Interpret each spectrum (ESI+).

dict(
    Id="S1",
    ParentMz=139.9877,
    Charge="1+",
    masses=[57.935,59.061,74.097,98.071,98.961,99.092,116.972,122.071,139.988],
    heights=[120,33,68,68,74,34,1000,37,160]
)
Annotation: Probably not a sample metabolite as such: nickel adduct ion, NiC4H6N2+. Elutes at 610 s.

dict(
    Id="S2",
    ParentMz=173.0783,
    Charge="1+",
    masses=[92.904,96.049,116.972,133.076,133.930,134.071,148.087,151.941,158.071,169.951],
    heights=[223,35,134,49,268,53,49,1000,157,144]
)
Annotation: Ion formula probably C6H14NaO4+. Another ion of the same compound would help confirm this. Much of the strong signal is not assigned to this ion. Elutes at 611 s.

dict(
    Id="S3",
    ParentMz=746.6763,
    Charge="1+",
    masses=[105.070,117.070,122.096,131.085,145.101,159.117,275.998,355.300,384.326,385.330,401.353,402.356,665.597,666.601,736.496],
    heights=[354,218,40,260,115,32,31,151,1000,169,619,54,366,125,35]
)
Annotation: Tentative formulas, best first: C46H88N3O4+ (83% of fragment height). Under C46H88N3O4+: assigned ions: 665.597 C44H77N2O2+, 401.353 C26H45N2O+, 384.326 C26H42NO+, 355.300 C25H39O+, 145.101 C11H13+, 131.085 C10H11+, 122.096 C8H12N+, 117.070 C9H9+, 105.070 C8H9+. Elutes at 613 s.

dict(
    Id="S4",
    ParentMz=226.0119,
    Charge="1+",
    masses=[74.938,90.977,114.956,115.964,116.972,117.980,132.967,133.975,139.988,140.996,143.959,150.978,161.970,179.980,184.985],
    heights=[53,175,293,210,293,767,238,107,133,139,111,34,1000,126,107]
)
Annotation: Reads as inorganic or metal-containing ion. Elutes at 614 s.

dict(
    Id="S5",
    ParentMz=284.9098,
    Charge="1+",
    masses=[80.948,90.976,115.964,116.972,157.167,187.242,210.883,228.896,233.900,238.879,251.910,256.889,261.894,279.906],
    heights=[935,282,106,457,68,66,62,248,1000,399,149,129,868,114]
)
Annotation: Reads as inorganic or metal-containing ion. Elutes at 614 s.

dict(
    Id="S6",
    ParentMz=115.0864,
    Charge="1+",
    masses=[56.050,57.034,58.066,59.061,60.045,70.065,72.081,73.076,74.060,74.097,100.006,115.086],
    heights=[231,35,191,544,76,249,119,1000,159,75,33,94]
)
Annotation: Ion C5H11N2O+, likely [M+H]+ of C5H10N2O; structure open. Elutes at 614 s.
Peaks:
- 115.086: precursor
- 74.060: C3H8NO+ loss of C2H3N
- 73.076: C3H9N2+ loss of C2H2O
- 72.081: C4H10N+ loss of HNCO
- 70.065: C4H8N+ loss of CH3NO
- 60.045: C2H6NO+ loss of C3H5N
- 59.061: C2H7N2+ loss of C3H4O
- 58.066: C3H8N+ loss of C2H3NO
- 56.050: C3H6N+ loss of C2H5NO
Possible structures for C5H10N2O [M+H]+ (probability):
- N-(1-aminopropylidene)acetamide, CCC(N)=NC(C)=O: 0.12
- N-ethanimidoyl-N-methylacetamide, CC(=N)N(C)C(C)=O: 0.05
- not listed: 0.83

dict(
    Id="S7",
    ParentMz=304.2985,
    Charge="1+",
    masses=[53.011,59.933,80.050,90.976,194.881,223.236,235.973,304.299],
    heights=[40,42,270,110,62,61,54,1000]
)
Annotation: Ion formula C21H38N+; adduct and structure open. This scan alone may not settle the call. Elutes at 615 s.

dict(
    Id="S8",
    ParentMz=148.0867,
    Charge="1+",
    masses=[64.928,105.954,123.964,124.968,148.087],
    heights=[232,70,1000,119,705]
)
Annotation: Ion formula probably C8H10N3+. This spectrum alone may not be enough to confirm it. Much of the strong signal is not assigned to this ion. Elutes at 617 s.

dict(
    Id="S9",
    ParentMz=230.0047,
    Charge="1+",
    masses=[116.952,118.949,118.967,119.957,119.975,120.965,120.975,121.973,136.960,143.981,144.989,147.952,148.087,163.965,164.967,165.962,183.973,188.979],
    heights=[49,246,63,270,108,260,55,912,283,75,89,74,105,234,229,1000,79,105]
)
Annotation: Reads as inorganic or metal-containing ion. Elutes at 619 s.

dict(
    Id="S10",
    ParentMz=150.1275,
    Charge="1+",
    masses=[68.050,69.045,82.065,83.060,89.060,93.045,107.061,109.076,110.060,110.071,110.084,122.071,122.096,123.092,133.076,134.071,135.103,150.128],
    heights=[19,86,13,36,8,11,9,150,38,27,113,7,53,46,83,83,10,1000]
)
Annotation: Ion formula C10H16N+; adduct and structure open. Elutes at 619 s.

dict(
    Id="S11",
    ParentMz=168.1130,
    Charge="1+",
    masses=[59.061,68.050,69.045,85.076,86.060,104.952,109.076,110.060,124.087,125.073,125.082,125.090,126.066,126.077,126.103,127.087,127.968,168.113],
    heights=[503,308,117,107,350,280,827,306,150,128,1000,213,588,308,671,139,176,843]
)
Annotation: Ion formula C8H14N3O+; adduct and structure open. Elutes at 621 s.
Peaks:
- 168.113: precursor
- 127.087: C6H11N2O+ loss of C2H3N
- 126.103: C6H12N3+ loss of C2H2O
- 126.066: C5H8N3O+ loss of C3H6
- 124.087: C6H10N3+ loss of C2H4O
- 110.060: C6H8NO+ loss of C2H6N2
- 109.076: C6H9N2+ loss of C2H5NO
- 86.060: C4H8NO+ loss of C4H6N2
- 85.076: C4H9N2+ loss of C4H5NO
- 69.045: C3H5N2+ loss of C5H9NO
- 68.050: C4H6N+
- 59.061: C2H7N2+

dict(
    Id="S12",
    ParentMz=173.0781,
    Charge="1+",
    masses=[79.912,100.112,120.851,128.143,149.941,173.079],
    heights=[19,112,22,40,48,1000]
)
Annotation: No annotation. Elutes at 622 s.

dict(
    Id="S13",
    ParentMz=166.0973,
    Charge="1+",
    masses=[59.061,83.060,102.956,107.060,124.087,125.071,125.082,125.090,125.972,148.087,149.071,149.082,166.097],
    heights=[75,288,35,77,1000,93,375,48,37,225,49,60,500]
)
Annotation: Ion C8H12N3O+, likely [M+H]+ of C8H11N3O; structure open. Elutes at 622 s.
Peaks:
- 166.097: precursor
- 149.071: C8H9N2O+ loss of NH3
- 148.087: C8H10N3+ loss of H2O
- 125.071: C6H9N2O+ loss of C2H3N
- 124.087: C6H10N3+ loss of C2H2O
- 107.060: C6H7N2+ loss of C2H5NO
- 83.060: C4H7N2+ loss of C4H5NO
- 59.061: C2H7N2+
Possible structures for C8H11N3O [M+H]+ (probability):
- N-(2,5-dimethylpyrimidin-4-yl)acetamide, CC(=O)Nc1nc(C)ncc1C (in silico): 0.09
- CC(=O)Nc1cnc(C)nc1C (in silico): 0.04
- CC(=O)Nc1nc(C)cnc1C (in silico): 0.04
- not listed: 0.83

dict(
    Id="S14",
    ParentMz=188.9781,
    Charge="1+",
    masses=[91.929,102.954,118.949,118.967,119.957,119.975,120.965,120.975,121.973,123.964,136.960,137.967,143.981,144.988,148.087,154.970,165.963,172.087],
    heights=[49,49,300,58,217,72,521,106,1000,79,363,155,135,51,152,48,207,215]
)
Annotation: Reads as inorganic or metal-containing ion. Elutes at 624 s.

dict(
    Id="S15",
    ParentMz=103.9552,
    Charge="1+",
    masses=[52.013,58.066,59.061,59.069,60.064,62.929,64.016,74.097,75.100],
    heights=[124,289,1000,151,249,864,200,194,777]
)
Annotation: Unassigned. Elutes at 629 s.

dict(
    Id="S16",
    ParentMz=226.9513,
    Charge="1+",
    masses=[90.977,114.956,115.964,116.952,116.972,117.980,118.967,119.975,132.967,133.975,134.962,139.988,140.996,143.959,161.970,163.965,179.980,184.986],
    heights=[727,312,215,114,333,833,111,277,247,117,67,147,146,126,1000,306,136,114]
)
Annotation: Reads as inorganic or metal-containing ion. Elutes at 630 s.

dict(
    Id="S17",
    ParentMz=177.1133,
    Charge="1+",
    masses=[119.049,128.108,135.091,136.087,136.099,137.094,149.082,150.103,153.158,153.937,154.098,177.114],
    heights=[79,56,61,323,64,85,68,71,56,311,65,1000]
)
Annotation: Ion formula probably C9H13N4+. Elutes at 631 s.
Peaks:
- 177.114: precursor
- 150.103: C8H12N3+ loss of HCN
- 149.082: C7H9N4+ loss of C2H4
- 137.094: C7H11N3+•
- 136.099: C8H12N2+•
- 136.087: C7H10N3+ loss of C2H3N
- 135.091: C8H11N2+ loss of CH2N2

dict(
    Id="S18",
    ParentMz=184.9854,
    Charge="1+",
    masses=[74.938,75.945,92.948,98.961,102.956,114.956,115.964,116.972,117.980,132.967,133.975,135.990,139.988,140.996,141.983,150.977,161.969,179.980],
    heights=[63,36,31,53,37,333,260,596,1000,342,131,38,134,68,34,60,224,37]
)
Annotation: Reads as inorganic or metal-containing ion. Elutes at 633 s.

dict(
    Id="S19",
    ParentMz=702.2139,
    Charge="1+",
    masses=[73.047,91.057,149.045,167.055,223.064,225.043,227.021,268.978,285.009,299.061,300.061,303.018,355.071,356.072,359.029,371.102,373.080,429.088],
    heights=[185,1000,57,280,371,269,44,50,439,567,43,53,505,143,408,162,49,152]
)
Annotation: Reads as siloxane background ion. Elutes at 633 s.

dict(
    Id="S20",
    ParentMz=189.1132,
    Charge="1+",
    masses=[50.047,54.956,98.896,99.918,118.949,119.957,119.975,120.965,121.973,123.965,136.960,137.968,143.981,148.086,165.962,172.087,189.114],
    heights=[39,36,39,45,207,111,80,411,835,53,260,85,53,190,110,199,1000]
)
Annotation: Reads as inorganic or metal-containing ion. Elutes at 635 s.

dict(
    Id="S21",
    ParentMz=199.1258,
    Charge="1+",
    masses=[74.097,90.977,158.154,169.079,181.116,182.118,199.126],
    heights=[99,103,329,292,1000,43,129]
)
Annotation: Mass differences fit H2O to 181.116. Elutes at 636 s.

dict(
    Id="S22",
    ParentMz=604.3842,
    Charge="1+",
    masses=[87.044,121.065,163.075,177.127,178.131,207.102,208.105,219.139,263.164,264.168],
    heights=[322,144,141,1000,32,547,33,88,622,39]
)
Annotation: Likely Cc1cc(CCC(=O)OCCOCCOCCOC(=O)CCc2cc(C)c(O)c(C(C)(C)C)c2)cc(C(C)(C)C)c1O (C34H50O8, [M+NH4]+). Likely class: Benzene and substituted derivatives. Elutes at 639 s.
Peaks:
- 263.164: C16H23O3+
- 219.139: C14H19O2+
- 207.102: C12H15O3+
- 177.127: C12H17O+
- 163.075: C10H11O2+
- 121.065: C8H9O+
- 87.044: C4H7O2+
Possible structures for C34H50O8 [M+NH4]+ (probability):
- Cc1cc(CCC(=O)OCCOCCOCCOC(=O)CCc2cc(C)c(O)c(C(C)(C)C)c2)cc(C(C)(C)C)c1O: 0.85
- not listed: 0.15

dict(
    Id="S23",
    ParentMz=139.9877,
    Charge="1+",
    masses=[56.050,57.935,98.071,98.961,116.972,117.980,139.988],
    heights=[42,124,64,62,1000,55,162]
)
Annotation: Probably not a sample metabolite as such: nickel adduct ion, NiC4H6N2+. Elutes at 640 s.

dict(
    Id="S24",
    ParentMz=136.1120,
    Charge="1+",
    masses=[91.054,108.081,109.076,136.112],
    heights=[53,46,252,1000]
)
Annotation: Ion formula C9H14N+; adduct and structure open. Elutes at 646 s.

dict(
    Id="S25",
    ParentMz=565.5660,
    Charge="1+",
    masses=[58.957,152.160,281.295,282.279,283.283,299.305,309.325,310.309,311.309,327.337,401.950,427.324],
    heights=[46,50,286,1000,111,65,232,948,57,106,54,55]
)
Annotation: Likely N-[2-(hexadecanoylamino)ethyl]octadecanamide, CCCCCCCCCCCCCCCCCC(=O)NCCNC(=O)CCCCCCCCCCCCCCC or a close isomer (C36H72N2O2, [M+H]+). Likely class: Fatty Acyls. Elutes at 647 s.
Peaks:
- 327.337: C20H43N2O+
- 309.325: C20H41N2+
- 299.305: C18H39N2O+
- 282.279: C18H36NO+
- 281.295: C18H37N2+
Possible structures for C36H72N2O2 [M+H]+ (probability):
- N-[2-(hexadecanoylamino)ethyl]octadecanamide, CCCCCCCCCCCCCCCCCC(=O)NCCNC(=O)CCCCCCCCCCCCCCC: 0.73
- not listed: 0.27

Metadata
Species: Homo sapiens
Instrument: Q Exactive
Dose: dilution factor 125
Material: serum (NIST SRM 1950)
Method: Luna 1.6 um C18 Polar
Extract: 80% ethanol
Data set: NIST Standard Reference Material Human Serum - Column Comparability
